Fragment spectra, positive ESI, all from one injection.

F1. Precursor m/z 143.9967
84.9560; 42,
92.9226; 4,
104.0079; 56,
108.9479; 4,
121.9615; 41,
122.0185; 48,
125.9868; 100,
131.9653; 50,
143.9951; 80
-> Likely inorganic or metal-containing ion. A better scan would help confirm this. Confidence 0.70. It comes off at 4.6 min.

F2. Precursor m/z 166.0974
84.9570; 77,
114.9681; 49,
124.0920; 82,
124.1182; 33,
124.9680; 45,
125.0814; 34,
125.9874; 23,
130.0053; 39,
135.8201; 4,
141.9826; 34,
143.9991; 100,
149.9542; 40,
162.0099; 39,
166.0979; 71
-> Best ion formula, uncertain: C8H12N3O+. A better scan would help confirm this. Much of the strong signal is not assigned to this ion. It comes off at 4.7 min.

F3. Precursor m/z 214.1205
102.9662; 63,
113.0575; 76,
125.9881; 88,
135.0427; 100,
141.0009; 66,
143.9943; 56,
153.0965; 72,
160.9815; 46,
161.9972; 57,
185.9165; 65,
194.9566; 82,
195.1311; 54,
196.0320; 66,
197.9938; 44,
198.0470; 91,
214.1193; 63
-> Best ion formula, uncertain: C12H17NNaO+. Another ion of the same compound would help confirm this. Much of the strong signal is not assigned to this ion. It comes off at 4.7 min.

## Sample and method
Mass spectrometer: maXis
Sample metadata: method: C18 reversed-phase, positive mode, maXis; run type: blank
Title: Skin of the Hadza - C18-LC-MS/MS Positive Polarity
